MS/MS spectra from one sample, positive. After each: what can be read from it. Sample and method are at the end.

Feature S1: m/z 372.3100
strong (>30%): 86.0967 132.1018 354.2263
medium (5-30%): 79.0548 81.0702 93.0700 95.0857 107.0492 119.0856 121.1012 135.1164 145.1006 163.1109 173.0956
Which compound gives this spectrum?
Ion formula probably C21H42NO4+. This scan alone may not settle the call. Confidence 0.85. It comes off at 5.5 min.
Peak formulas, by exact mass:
  m/z 79.0548 C6H7+
  m/z 81.0702 C6H9+
  m/z 86.0967 C5H12N+
  m/z 93.0700 C7H9+
  m/z 95.0857 C7H11+
  m/z 107.0492 C7H7O+
  m/z 119.0856 C9H11+
  m/z 121.1012 C9H13+
  m/z 132.1018 C6H14NO2+
  m/z 135.1164 C10H15+
  m/z 145.1006 C11H13+
  m/z 163.1109 C11H15O+
  m/z 173.0956 C12H13O+ (C9H29NO3 lost)

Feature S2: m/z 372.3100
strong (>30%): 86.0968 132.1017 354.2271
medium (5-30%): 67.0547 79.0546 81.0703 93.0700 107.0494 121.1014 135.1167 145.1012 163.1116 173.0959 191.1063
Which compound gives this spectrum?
Ion formula probably C21H42NO4+. This scan alone may not settle the call. Confidence 0.85. It comes off at 5.5 min.
Peak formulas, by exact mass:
  m/z 67.0547 C5H7+
  m/z 79.0546 C6H7+
  m/z 81.0703 C6H9+
  m/z 86.0968 C5H12N+
  m/z 93.0700 C7H9+
  m/z 107.0494 C7H7O+
  m/z 121.1014 C9H13+
  m/z 132.1017 C6H14NO2+
  m/z 135.1167 C10H15+
  m/z 145.1012 C11H13+
  m/z 163.1116 C11H15O+
  m/z 173.0959 C12H13O+ (C9H29NO3 lost)
  m/z 191.1063 C12H15O2+ (C9H27NO2 lost)

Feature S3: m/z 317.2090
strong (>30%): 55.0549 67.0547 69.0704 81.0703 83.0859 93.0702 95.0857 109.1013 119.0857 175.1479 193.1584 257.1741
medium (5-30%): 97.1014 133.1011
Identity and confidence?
Ion C20H29O3+, likely [M+H]+ of C20H28O3; structure open. This scan alone may not settle the call. Confidence 0.76. It comes off at 5.6 min.
Peak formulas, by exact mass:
  m/z 55.0549 C4H7+
  m/z 67.0547 C5H7+
  m/z 69.0704 C5H9+
  m/z 81.0703 C6H9+
  m/z 83.0859 C6H11+
  m/z 93.0702 C7H9+
  m/z 95.0857 C7H11+
  m/z 97.1014 C7H13+
  m/z 109.1013 C8H13+
  m/z 119.0857 C9H11+ (C11H18O3 lost)
  m/z 133.1011 C10H13+ (C10H16O3 lost)
  m/z 175.1479 C13H19+ (C7H10O3 lost)
  m/z 193.1584 C13H21O+ (C7H8O2 lost)

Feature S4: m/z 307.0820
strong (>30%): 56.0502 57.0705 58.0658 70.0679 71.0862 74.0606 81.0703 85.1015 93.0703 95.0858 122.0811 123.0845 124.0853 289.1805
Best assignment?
Ion formula probably C16H11N4O3+. This spectrum alone may not be enough to confirm it. It comes off at 5.5 min.

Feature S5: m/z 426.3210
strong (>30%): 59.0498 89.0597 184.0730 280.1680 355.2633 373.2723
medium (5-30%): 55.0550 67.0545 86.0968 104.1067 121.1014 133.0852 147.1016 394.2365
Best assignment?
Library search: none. Ranked ion formulas (unconfirmed): C24H44NO5+ (score 0.68, explains 92%). If C24H44NO5+: assigned ions: 373.2723 C24H37O3+, 355.2633 C24H35O2+, 147.1016 C7H15O3+, 121.1014 C9H13+, 67.0545 C5H7+, 59.0498 C3H7O+, 55.0550 C4H7+. It comes off at 5.5 min.

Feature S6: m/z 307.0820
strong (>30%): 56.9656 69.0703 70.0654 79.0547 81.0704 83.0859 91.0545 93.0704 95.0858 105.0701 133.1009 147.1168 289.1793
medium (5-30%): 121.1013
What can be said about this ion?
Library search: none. No formula scored well. Low-mass fragments fit 121.1013 C9H13+, 105.0701 C8H9+, 95.0858 C7H11+, 93.0704 C7H9+, 91.0545 C7H7+, 83.0859 C6H11+, 81.0704 C6H9+, 79.0547 C6H7+, 70.0654 C4H8N+, 69.0703 C5H9+. It comes off at 5.5 min.

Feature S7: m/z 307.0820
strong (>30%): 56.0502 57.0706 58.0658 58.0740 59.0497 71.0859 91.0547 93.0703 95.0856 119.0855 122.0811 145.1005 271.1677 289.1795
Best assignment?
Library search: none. No formula scored well. Low-mass fragments fit 122.0811 C4H12NO3+, 95.0856 C7H11+, 93.0703 C7H9+, 91.0547 C7H7+, 71.0859 C5H11+, 59.0497 C3H7O+, 58.0658 C3H8N+, 57.0706 C4H9+, 56.0502 C3H6N+. It comes off at 5.5 min.

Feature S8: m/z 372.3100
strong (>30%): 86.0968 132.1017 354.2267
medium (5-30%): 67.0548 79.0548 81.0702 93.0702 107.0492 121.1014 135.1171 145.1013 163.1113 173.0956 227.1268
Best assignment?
Ion formula probably C21H42NO4+. This scan alone may not settle the call. Confidence 0.84. It comes off at 5.5 min.
Peak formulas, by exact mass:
  m/z 67.0548 C5H7+
  m/z 79.0548 C6H7+
  m/z 81.0702 C6H9+
  m/z 86.0968 C5H12N+
  m/z 93.0702 C7H9+
  m/z 107.0492 C7H7O+
  m/z 121.1014 C9H13+
  m/z 132.1017 C6H14NO2+
  m/z 135.1171 C10H15+
  m/z 145.1013 C11H13+
  m/z 163.1113 C11H15O+
  m/z 173.0956 C12H13O+ (C9H29NO3 lost)

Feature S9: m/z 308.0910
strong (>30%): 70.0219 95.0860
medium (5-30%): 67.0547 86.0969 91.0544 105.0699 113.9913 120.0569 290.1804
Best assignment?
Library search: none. No formula scored well. Low-mass fragments fit 105.0699 C8H9+, 95.0860 C7H11+, 91.0544 C7H7+, 86.0969 C5H12N+, 67.0547 C5H7+. It comes off at 5.5 min.

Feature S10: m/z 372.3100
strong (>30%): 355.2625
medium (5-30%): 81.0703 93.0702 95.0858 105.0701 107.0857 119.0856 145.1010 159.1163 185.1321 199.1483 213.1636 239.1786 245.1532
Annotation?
Ion formula probably C21H42NO4+. This scan alone may not settle the call. Some main peaks are unassigned, so the spectrum may be mixed. It comes off at 5.6 min.

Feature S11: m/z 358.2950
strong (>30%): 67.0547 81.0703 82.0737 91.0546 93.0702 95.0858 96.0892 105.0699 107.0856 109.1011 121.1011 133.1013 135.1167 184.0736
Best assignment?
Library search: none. Ranked ion formulas (unconfirmed): C20H40NO4+ (score 0.57, explains 86%). If C20H40NO4+: assigned ions: 135.1167 C10H15+, 133.1013 C10H13+, 121.1011 C9H13+, 109.1011 C8H13+, 107.0856 C8H11+, 105.0699 C8H9+, 95.0858 C7H11+, 93.0702 C7H9+, 91.0546 C7H7+, 81.0703 C6H9+, 67.0547 C5H7+. It comes off at 5.6 min.

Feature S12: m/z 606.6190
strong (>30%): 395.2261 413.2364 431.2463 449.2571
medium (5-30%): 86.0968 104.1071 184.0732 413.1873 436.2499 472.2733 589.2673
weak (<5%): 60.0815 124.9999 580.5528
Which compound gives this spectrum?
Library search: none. No formula scored well. Low-mass fragments fit 104.1071 C5H14NO+, 86.0968 C5H12N+. It comes off at 5.5 min.

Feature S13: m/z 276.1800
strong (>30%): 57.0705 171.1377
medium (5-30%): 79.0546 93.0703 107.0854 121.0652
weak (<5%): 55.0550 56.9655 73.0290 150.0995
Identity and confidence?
Ion formula probably C13H26NO5+. This scan alone may not settle the call. Confidence 0.79. It comes off at 5.5 min.
Peak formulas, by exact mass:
  m/z 57.0705 C4H9+
  m/z 79.0546 C6H7+ (C7H19NO5 lost)
  m/z 93.0703 C7H9+ (C6H17NO5 lost)
  m/z 107.0854 C8H11+ (C5H15NO5 lost)
  m/z 121.0652 C8H9O+ (C5H17NO4 lost)
  m/z 171.1377 C10H19O2+ (C3H7NO3 lost)

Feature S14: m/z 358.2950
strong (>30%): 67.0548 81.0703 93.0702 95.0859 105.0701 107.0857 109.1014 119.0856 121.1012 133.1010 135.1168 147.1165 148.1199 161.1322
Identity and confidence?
Ion formula probably C20H40NO4+. This scan alone may not settle the call. Confidence 0.75. It comes off at 5.6 min.
Peak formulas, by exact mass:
  m/z 67.0548 C5H7+
  m/z 81.0703 C6H9+
  m/z 93.0702 C7H9+
  m/z 95.0859 C7H11+
  m/z 105.0701 C8H9+
  m/z 107.0857 C8H11+
  m/z 109.1014 C8H13+
  m/z 119.0856 C9H11+
  m/z 121.1012 C9H13+
  m/z 133.1010 C10H13+
  m/z 135.1168 C10H15+
  m/z 147.1165 C11H15+
  m/z 161.1322 C12H17+ (C8H23NO4 lost)

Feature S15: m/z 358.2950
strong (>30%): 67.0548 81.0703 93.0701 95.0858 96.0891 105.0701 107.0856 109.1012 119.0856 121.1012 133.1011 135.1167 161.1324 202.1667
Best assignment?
Ion formula probably C20H40NO4+. This scan alone may not settle the call. Confidence 0.74. It comes off at 5.5 min.
Peak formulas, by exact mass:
  m/z 67.0548 C5H7+
  m/z 81.0703 C6H9+
  m/z 93.0701 C7H9+
  m/z 95.0858 C7H11+
  m/z 105.0701 C8H9+
  m/z 107.0856 C8H11+
  m/z 109.1012 C8H13+
  m/z 119.0856 C9H11+
  m/z 121.1012 C9H13+
  m/z 133.1011 C10H13+
  m/z 135.1167 C10H15+
  m/z 161.1324 C12H17+ (C8H23NO4 lost)

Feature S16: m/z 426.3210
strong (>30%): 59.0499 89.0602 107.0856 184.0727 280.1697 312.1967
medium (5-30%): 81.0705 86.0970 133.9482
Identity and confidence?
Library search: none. No formula scored well. Low-mass fragments fit 107.0856 C8H11+, 89.0602 C4H9O2+, 86.0970 C5H12N+, 81.0705 C6H9+, 59.0499 C3H7O+. It comes off at 5.5 min.

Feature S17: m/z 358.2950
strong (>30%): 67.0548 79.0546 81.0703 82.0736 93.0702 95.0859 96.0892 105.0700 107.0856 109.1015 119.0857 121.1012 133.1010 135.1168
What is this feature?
Ion formula probably C20H40NO4+. This scan alone may not settle the call. Confidence 0.75. It comes off at 5.6 min.
Peak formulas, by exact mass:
  m/z 67.0548 C5H7+
  m/z 79.0546 C6H7+
  m/z 81.0703 C6H9+
  m/z 93.0702 C7H9+
  m/z 95.0859 C7H11+
  m/z 105.0700 C8H9+
  m/z 107.0856 C8H11+
  m/z 109.1015 C8H13+
  m/z 119.0857 C9H11+
  m/z 121.1012 C9H13+
  m/z 133.1010 C10H13+
  m/z 135.1168 C10H15+

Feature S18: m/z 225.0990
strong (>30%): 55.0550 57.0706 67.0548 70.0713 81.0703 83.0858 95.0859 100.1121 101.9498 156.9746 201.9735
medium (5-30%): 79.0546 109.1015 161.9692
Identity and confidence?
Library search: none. No formula scored well. Low-mass fragments fit 109.1015 C8H13+, 100.1121 C6H14N+, 95.0859 C7H11+, 83.0858 C6H11+, 81.0703 C6H9+, 79.0546 C6H7+, 67.0548 C5H7+, 57.0706 C4H9+, 55.0550 C4H7+. It comes off at 5.5 min.

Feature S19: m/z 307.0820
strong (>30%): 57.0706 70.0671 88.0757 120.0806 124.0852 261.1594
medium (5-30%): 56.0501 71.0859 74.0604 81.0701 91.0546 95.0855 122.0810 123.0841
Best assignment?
Ion formula probably C16H11N4O3+. This spectrum alone may not be enough to confirm it. It comes off at 5.5 min.

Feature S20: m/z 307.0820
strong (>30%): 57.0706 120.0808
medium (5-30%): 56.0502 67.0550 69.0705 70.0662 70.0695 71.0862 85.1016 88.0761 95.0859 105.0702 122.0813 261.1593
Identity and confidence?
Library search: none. No formula scored well. Low-mass fragments fit 122.0813 C4H12NO3+, 105.0702 C8H9+, 95.0859 C7H11+, 88.0761 C4H10NO+, 85.1016 C6H13+, 71.0862 C5H11+, 70.0662 C4H8N+, 69.0705 C5H9+, 67.0550 C5H7+, 57.0706 C4H9+, 56.0502 C3H6N+. It comes off at 5.4 min.

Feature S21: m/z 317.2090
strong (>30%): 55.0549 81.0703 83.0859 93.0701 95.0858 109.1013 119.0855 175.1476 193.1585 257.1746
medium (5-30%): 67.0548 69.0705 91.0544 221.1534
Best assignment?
Ion C20H29O3+, likely [M+H]+ of C20H28O3; structure open. This scan alone may not settle the call. Confidence 0.74. It comes off at 5.6 min.
Peak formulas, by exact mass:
  m/z 55.0549 C4H7+
  m/z 67.0548 C5H7+
  m/z 69.0705 C5H9+
  m/z 81.0703 C6H9+
  m/z 83.0859 C6H11+
  m/z 91.0544 C7H7+
  m/z 93.0701 C7H9+
  m/z 95.0858 C7H11+
  m/z 109.1013 C8H13+
  m/z 119.0855 C9H11+ (C11H18O3 lost)
  m/z 175.1476 C13H19+ (C7H10O3 lost)
  m/z 193.1585 C13H21O+ (C7H8O2 lost)
  m/z 221.1534 C14H21O2+ (C6H8O lost)

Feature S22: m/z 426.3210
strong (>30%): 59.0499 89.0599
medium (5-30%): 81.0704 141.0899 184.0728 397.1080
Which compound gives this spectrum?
[M+NH4]+ of C24H40O5; probably cholic acid, CC(CCC(=O)O)C1CCC2C3C(O)CC4CC(O)CCC4(C)C3CC(O)C12C or a near isomer. This scan alone may not settle the call. Confidence 0.88. It comes off at 5.5 min.
Peak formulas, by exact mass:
  m/z 59.0499 C3H7O+
  m/z 81.0704 C6H9+
  m/z 141.0899 C8H13O2+
Possible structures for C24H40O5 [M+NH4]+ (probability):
  cholic acid, CC(CCC(=O)O)C1CCC2C3C(O)CC4CC(O)CCC4(C)C3CC(O)C12C 0.40
  1,3,12-Trihydroxycholan-24-oic acid, CC(CCC(=O)O)C1CCC2C3CCC4CC(O)CC(O)C4(C)C3CC(O)C12C 0.06
  Cygnocholic acid, CC(CCC(=O)O)C1CC(O)C2C3C(O)CC4CC(O)CCC4(C)C3CCC12C 0.05
  CC(CCC(=O)O)C1C(O)CC2C3C(O)CC4CCCCC4(C)C3CC(O)C21C 0.05
  avicholic acid, CC(CCC(=O)O)C1C(O)CC2C3C(O)CC4CC(O)CCC4(C)C3CCC21C 0.05
  none of these 0.39

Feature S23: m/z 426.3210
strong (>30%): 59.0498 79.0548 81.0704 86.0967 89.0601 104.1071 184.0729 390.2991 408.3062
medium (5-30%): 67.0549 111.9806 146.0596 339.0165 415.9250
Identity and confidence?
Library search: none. Ranked ion formulas (unconfirmed): C24H44NO5+ (score 0.70, explains 77%). If C24H44NO5+: assigned ions: 390.2991 C24H40NO3+, 81.0704 C6H9+, 79.0548 C6H7+, 67.0549 C5H7+, 59.0498 C3H7O+. Neutral losses: 2 H2O to 390.2991. It comes off at 5.4 min.

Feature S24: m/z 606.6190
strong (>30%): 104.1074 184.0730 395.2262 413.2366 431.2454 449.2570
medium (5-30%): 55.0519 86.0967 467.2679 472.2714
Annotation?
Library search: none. No formula scored well. Low-mass fragments fit 104.1074 C5H14NO+, 86.0967 C5H12N+. It comes off at 5.6 min.

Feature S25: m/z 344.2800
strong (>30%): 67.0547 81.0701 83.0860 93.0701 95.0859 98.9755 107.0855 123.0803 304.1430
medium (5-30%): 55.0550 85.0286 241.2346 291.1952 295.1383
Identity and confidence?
The ion is C19H38NO4+. Confidence 0.99. It comes off at 5.5 min.
Peak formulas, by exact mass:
  m/z 55.0550 C4H7+
  m/z 67.0547 C5H7+
  m/z 81.0701 C6H9+
  m/z 83.0860 C6H11+
  m/z 85.0286 C4H5O2+
  m/z 93.0701 C7H9+
  m/z 95.0859 C7H11+
  m/z 107.0855 C8H11+
  m/z 123.0803 C8H11O+

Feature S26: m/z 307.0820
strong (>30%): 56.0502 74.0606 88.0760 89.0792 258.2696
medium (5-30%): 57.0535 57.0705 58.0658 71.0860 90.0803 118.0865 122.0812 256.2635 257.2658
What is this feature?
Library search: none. No formula scored well. Low-mass fragments fit 122.0812 C4H12NO3+, 118.0865 C5H12NO2+, 88.0760 C4H10NO+, 74.0606 C3H8NO+, 71.0860 C5H11+, 58.0658 C3H8N+, 57.0705 C4H9+, 56.0502 C3H6N+. It comes off at 5.6 min.

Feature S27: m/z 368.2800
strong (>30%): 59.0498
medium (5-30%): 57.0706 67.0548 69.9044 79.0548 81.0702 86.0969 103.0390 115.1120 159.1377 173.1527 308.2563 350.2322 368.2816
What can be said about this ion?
Ion formula probably C21H38NO4+. Confidence 0.87. It comes off at 5.5 min.
Peak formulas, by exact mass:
  m/z 57.0706 C4H9+
  m/z 59.0498 C3H7O+
  m/z 67.0548 C5H7+
  m/z 79.0548 C6H7+
  m/z 81.0702 C6H9+
  m/z 86.0969 C5H12N+
  m/z 103.0390 C4H7O3+
  m/z 115.1120 C7H15O+
  m/z 159.1377 C9H19O2+
  m/z 173.1527 C10H21O2+ (C11H17NO2 lost)
  m/z 308.2563 C19H34NO2+ (C2H4O2 lost)
  m/z 368.2816 C21H38NO4+ precursor

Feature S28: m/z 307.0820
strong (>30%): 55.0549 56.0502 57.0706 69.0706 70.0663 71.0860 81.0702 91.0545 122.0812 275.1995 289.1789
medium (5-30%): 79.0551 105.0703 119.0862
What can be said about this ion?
Ion formula probably C16H11N4O3+. This spectrum alone may not be enough to confirm it. It comes off at 5.6 min.

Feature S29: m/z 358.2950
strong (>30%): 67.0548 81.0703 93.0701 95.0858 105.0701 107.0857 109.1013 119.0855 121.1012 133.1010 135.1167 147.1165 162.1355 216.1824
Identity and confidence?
Ion formula probably C20H40NO4+. This scan alone may not settle the call. Confidence 0.75. It comes off at 5.5 min.
Peak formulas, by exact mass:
  m/z 67.0548 C5H7+
  m/z 81.0703 C6H9+
  m/z 93.0701 C7H9+
  m/z 95.0858 C7H11+
  m/z 105.0701 C8H9+
  m/z 107.0857 C8H11+
  m/z 109.1013 C8H13+
  m/z 119.0855 C9H11+
  m/z 121.1012 C9H13+
  m/z 133.1010 C10H13+
  m/z 135.1167 C10H15+
  m/z 147.1165 C11H15+

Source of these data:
Sample origin: Papio
MS platform: Q Exactive
Preparation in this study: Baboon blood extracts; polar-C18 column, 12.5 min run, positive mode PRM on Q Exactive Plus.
Material: blood
Method: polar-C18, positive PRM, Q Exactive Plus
Dataset: Massive UTEP BB Pos PRM 04192019
